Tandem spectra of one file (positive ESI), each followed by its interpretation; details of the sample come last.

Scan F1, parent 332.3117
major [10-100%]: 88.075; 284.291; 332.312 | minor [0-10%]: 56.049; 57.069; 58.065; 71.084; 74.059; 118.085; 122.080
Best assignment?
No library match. No formula scored well. Small ions: 58.065 C3H8N+, 57.069 C4H9+, 56.049 C3H6N+. Elutes at 6.6 min.

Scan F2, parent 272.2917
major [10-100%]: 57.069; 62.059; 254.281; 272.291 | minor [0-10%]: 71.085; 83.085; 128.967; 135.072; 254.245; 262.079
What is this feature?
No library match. No formula scored well. Losses from the precursor: H2O to 254.281. Small ions: 71.085 C5H11+, 62.059 C2H8NO+, 57.069 C4H9+. Elutes at 6.6 min.

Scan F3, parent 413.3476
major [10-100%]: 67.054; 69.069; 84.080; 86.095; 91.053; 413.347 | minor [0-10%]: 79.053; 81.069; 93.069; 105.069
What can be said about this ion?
Ion formula probably C22H45N4O3+. This spectrum alone may not be enough to confirm it. Elutes at 6.6 min.
Possible structures for C22H44N4O3 [M+H]+ (probability): C16:0 N-Acyl Arginine, CCCCCCCCCCCCCCCC(=O)NC(CCCN=C(N)N)C(=O)O: 43% | other: 57%
Assigned peaks: 67.054 C5H7+ | 69.069 C5H9+ | 79.053 C6H7+ | 81.069 C6H9+ | 84.080 C5H10N+ | 86.095 C5H12N+ | 93.069 C7H9+ | 413.347 precursor

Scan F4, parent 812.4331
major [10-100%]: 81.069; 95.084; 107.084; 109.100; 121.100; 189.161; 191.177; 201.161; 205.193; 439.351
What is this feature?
Ion formula probably C41H64NO15+. What was isolated is the M+2 isotope of that ion. Elutes at 6.6 min.

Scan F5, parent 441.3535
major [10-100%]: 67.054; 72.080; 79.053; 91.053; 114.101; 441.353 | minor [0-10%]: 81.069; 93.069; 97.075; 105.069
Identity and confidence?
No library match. No formula scored well. Small ions: 67.054 C5H7+. Elutes at 6.7 min.

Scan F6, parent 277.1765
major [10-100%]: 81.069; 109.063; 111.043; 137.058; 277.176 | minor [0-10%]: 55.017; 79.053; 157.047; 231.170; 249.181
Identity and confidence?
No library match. No formula scored well. Small ions: 55.017 C3H3O+. Elutes at 6.7 min.

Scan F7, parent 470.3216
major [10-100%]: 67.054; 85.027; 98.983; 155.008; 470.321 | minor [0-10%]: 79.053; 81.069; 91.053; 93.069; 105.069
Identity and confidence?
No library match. No formula scored well. Small ions: 67.054 C5H7+. Elutes at 6.7 min.

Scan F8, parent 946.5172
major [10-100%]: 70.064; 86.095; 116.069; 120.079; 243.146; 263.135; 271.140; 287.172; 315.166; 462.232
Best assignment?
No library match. No formula scored well. Small ions: 70.064 C4H8N+. Elutes at 6.8 min.

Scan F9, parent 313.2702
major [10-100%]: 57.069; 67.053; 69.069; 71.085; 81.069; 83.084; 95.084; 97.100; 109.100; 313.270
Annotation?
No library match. No formula scored well. Small ions: 81.069 C6H9+, 71.085 C5H11+, 69.069 C5H9+, 67.053 C5H7+, 57.069 C4H9+. Elutes at 6.8 min.

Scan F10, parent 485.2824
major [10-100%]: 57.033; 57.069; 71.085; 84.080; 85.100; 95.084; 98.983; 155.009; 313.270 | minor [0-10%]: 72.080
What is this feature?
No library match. No formula scored well. Small ions: 57.069 C4H9+, 57.033 C3H5O+. Elutes at 6.8 min.

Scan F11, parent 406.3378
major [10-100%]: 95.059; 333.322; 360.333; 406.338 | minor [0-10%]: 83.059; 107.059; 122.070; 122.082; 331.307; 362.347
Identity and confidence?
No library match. No formula scored well. Losses from the precursor: CO2 to 362.347, CH2O2 to 360.333. Elutes at 6.8 min.

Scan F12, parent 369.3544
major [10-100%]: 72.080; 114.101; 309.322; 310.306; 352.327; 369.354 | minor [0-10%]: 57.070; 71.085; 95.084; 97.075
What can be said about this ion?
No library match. No formula scored well. Losses from the precursor: NH3 to 352.327. Small ions: 72.080 C4H10N+, 57.070 C4H9+. Elutes at 6.8 min.

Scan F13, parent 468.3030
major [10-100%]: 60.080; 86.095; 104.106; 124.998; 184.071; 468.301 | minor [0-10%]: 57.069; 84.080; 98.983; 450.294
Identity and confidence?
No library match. No formula scored well. Small ions: 60.080 C3H10N+, 57.069 C4H9+. Elutes at 6.8 min.

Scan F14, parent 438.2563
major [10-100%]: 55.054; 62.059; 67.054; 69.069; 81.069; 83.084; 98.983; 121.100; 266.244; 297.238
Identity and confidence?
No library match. No formula scored well. Small ions: 69.069 C5H9+, 67.054 C5H7+, 62.059 C2H8NO+, 55.054 C4H7+. Elutes at 6.9 min.

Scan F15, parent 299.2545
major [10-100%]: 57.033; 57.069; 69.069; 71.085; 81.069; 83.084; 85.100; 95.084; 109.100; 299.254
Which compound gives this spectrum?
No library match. No formula scored well. Small ions: 71.085 C5H11+, 69.069 C5H9+, 57.069 C4H9+, 57.033 C3H5O+. Elutes at 6.9 min.

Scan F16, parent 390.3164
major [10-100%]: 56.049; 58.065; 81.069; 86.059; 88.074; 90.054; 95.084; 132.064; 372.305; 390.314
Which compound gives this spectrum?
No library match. No formula scored well. Losses from the precursor: H2O to 372.305. Small ions: 58.065 C3H8N+, 56.049 C3H6N+. Elutes at 6.9 min.

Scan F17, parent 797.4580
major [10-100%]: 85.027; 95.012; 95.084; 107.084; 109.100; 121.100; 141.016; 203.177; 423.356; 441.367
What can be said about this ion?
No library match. No formula scored well. Elutes at 6.9 min.

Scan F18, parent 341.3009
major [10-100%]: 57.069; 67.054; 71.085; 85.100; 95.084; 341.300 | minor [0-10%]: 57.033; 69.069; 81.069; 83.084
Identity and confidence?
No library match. No formula scored well. Small ions: 71.085 C5H11+, 69.069 C5H9+, 67.054 C5H7+, 57.069 C4H9+, 57.033 C3H5O+. Elutes at 6.9 min.

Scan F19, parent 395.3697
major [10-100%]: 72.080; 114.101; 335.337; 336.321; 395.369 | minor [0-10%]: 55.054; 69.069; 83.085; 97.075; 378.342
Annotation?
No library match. No formula scored well. Losses from the precursor: NH3 to 378.342. Small ions: 72.080 C4H10N+, 55.054 C4H7+. Elutes at 6.9 min.

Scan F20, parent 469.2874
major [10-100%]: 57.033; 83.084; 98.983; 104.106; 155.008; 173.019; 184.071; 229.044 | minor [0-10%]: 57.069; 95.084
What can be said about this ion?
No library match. No formula scored well. Small ions: 57.069 C4H9+, 57.033 C3H5O+. Elutes at 6.9 min.

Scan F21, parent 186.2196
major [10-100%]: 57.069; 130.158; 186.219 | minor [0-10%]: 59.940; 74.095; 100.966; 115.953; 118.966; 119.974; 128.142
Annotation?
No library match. No formula scored well. Losses from the precursor: C4H8 to 130.158. Small ions: 57.069 C4H9+. Elutes at 6.9 min.

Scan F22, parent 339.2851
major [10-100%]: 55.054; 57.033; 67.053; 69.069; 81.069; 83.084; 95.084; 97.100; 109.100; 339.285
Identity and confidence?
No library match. No formula scored well. Small ions: 67.053 C5H7+, 57.033 C3H5O+, 55.054 C4H7+. Elutes at 7.0 min.

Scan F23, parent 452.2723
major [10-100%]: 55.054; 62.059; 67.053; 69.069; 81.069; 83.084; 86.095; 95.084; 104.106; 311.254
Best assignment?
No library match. No formula scored well. Losses from the precursor: C2H8NO4P to 311.254. Small ions: 67.053 C5H7+, 62.059 C2H8NO+, 55.054 C4H7+. Elutes at 7.0 min.

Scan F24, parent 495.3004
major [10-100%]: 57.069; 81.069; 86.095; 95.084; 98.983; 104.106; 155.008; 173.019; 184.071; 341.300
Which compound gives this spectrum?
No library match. No formula scored well. Small ions: 57.069 C4H9+. Elutes at 7.0 min.

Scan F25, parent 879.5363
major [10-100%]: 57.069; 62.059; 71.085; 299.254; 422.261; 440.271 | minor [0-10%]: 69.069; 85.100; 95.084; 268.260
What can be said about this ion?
The ion at 440.271 would be the monomer if this is a proton-bound dimer. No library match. No formula scored well. Small ions: 71.085 C5H11+, 69.069 C5H9+, 62.059 C2H8NO+, 57.069 C4H9+. Elutes at 7.0 min.

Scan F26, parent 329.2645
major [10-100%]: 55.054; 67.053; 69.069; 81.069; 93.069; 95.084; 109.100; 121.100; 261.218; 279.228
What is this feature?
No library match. No formula scored well. Small ions: 69.069 C5H9+, 67.053 C5H7+, 55.054 C4H7+. Elutes at 7.0 min.

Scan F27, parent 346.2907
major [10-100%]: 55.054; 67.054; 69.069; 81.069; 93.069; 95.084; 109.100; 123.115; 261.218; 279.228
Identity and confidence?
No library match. No formula scored well. Small ions: 69.069 C5H9+, 67.054 C5H7+, 55.054 C4H7+. Elutes at 7.0 min.

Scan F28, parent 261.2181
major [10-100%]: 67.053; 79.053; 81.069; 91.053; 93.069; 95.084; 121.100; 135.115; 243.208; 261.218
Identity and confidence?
Ion formula probably C13H29N2O3+. This spectrum alone may not be enough to confirm it. Elutes at 7.0 min.

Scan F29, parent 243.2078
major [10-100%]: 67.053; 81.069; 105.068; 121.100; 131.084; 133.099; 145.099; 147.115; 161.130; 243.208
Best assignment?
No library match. No formula scored well. Small ions: 81.069 C6H9+, 67.053 C5H7+. Elutes at 7.1 min.

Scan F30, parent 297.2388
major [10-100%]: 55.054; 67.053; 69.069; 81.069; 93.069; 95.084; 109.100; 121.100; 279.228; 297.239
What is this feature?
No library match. No formula scored well. Losses from the precursor: H2O to 279.228. Small ions: 69.069 C5H9+, 67.053 C5H7+, 55.054 C4H7+. Elutes at 7.1 min.

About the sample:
Organism or sample type: Mus musculus
Instrument: Q Exactive
Study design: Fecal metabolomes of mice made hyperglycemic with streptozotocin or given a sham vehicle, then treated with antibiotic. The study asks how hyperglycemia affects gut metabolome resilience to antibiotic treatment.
Method: Q Exactive
Material: feces
Strain: C57BL/6J
Dataset: Hyperglycemic Gut Antibiotic Resilience
